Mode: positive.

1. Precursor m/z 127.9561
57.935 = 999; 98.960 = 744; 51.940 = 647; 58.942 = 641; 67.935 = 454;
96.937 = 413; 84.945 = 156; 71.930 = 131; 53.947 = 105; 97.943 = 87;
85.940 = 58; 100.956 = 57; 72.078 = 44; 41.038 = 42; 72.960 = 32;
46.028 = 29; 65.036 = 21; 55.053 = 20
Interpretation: Reads as inorganic or metal-containing ion. Estimated probability 0.80. Retention time: 85.3 min.

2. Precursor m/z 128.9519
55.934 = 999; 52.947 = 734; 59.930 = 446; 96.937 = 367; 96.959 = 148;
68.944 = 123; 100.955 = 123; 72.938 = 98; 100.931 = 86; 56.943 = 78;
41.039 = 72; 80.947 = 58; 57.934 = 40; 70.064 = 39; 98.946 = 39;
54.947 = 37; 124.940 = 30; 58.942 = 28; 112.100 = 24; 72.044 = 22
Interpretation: Reads as inorganic or metal-containing ion. Estimated probability 0.80. Retention time: 85.4 min.

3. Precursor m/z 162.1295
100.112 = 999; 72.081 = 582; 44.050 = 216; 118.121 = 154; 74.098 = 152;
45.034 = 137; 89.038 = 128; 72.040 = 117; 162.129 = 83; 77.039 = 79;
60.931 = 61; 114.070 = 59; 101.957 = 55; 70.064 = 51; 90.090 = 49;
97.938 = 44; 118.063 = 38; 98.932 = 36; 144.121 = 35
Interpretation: By mass alone: 100.112 C6H14N+, 77.039 C6H5+, 72.081 C4H10N+. Retention time: 85.6 min.

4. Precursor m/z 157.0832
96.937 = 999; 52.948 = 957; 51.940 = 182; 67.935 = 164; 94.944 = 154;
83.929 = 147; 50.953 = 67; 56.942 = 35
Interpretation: Reads as inorganic or metal-containing ion. Estimated probability 0.80. Retention time: 85.6 min.

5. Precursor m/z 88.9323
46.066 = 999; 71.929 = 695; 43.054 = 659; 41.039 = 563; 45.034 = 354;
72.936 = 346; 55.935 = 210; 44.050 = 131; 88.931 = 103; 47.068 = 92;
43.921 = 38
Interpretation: Reads as iron adduct ion (FeHO2+). Estimated probability 0.97. Retention time: 85.8 min.

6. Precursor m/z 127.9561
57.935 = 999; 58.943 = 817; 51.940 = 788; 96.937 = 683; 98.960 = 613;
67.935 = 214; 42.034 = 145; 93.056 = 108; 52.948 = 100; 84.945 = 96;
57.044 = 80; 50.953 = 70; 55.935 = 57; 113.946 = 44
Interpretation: Reads as inorganic or metal-containing ion. Estimated probability 0.80. Retention time: 85.9 min.

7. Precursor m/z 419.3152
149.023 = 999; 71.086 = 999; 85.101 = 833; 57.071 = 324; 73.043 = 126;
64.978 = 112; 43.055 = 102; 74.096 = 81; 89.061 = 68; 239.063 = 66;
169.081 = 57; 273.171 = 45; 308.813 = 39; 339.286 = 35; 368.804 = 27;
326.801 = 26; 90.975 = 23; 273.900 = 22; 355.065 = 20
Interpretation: Tentative composition C26H43O4+. The call may need more than this one scan. Estimated probability 0.65. Retention time: 85.9 min.
Possible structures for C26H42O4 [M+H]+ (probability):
- 0.16 Diisononyl phthalate, CC(C)CCCCCCOC(=O)c1ccccc1C(=O)OCCCCCCC(C)C
- 0.12 Maxacalcitol, C=C1C(=CC=C2CCCC3(C)C2CCC3C(C)OCCC(C)(C)O)CC(O)CC1O
- 0.05 Bis(3,5,5-trimethylhexyl) phthalate, CC(CCOC(=O)c1ccccc1C(=O)OCCC(C)CC(C)(C)C)CC(C)(C)C
- 0.04 Dinonyl phthalate, CCCCCCCCCOC(=O)c1ccccc1C(=O)OCCCCCCCCC
- 0.63 none of these
Peak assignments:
- 149.023: C8H5O3+
- 85.101: C6H13+
- 71.086: C5H11+
- 43.055: C3H7+

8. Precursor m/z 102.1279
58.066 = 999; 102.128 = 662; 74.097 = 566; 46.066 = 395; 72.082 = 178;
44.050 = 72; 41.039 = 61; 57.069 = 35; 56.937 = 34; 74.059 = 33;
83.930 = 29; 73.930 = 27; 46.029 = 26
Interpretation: Tentatively Triethylamine, CCN(CC)CC or a related isomer (C6H15N, [M+H]+). Estimated probability 0.50. Retention time: 85.9 min.
Possible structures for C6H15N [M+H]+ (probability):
- 0.47 Triethylamine, CCN(CC)CC
- 0.53 none of these
Peak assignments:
- 102.128: precursor
- 74.097: C4H12N+
- 58.066: C3H8N+
- 46.066: C2H8N+
- 44.050: C2H6N+
- 41.039: C3H5+

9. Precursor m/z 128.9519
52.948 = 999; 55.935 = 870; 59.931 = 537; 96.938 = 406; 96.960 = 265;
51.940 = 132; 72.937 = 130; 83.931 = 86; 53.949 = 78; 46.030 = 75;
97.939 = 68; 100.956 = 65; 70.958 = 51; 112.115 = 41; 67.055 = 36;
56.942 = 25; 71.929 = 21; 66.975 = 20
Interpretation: Reads as inorganic or metal-containing ion. Estimated probability 0.80. Retention time: 86.1 min.

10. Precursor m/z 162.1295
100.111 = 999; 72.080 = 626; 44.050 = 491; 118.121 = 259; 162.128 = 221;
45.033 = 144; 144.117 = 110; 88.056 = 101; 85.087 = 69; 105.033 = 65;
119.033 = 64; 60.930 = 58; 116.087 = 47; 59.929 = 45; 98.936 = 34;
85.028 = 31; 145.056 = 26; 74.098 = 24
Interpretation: By mass alone: 100.111 C6H14N+, 72.080 C4H10N+, 44.050 C2H6N+. Retention time: 86.2 min.

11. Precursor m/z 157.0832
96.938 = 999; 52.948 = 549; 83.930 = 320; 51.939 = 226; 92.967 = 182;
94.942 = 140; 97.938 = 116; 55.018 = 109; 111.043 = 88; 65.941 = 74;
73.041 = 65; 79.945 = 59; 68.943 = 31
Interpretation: Reads as inorganic or metal-containing ion. Estimated probability 0.80. Retention time: 86.2 min.

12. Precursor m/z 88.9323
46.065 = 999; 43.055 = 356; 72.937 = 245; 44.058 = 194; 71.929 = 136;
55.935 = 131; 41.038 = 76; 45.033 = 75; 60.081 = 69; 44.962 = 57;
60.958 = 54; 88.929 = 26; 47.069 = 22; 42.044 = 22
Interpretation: Reads as iron adduct ion (FeHO2+). Estimated probability 0.97. Retention time: 86.3 min.

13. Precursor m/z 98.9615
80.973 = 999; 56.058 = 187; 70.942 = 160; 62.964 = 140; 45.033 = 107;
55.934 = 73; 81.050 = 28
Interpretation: Reads as inorganic or metal-containing ion. Estimated probability 0.80. Retention time: 86.4 min.

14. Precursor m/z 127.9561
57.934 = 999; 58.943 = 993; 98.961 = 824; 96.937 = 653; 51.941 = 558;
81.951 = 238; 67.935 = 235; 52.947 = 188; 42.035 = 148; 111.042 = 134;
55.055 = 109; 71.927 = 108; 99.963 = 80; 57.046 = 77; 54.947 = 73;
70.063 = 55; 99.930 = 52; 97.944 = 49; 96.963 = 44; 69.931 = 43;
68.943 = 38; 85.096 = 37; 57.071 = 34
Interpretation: Reads as inorganic or metal-containing ion. Estimated probability 0.80. Retention time: 86.5 min.

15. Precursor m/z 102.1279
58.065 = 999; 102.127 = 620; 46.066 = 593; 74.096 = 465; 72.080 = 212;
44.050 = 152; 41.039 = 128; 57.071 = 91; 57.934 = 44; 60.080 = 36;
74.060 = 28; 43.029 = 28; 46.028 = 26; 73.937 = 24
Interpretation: Tentatively Triethylamine, CCN(CC)CC or a related isomer (C6H15N, [M+H]+). Likely class: Organonitrogen compounds. Estimated probability 0.50. Retention time: 86.5 min.
Possible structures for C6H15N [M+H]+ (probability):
- 0.48 Triethylamine, CCN(CC)CC
- 0.52 none of these
Peak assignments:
- 102.127: precursor
- 74.096: C4H12N+
- 72.080: C4H10N+
- 58.065: C3H8N+
- 46.066: C2H8N+
- 44.050: C2H6N+
- 41.039: C3H5+

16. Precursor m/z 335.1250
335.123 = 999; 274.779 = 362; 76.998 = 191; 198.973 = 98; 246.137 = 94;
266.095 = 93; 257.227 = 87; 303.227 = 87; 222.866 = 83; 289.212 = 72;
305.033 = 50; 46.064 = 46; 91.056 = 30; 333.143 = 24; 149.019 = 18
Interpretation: Tentative composition C19H20NaO4+. Retention time: 86.5 min.

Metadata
Organism or sample type: Homo sapiens
Acquired on: 6545 Q-TOF LC/MS
Study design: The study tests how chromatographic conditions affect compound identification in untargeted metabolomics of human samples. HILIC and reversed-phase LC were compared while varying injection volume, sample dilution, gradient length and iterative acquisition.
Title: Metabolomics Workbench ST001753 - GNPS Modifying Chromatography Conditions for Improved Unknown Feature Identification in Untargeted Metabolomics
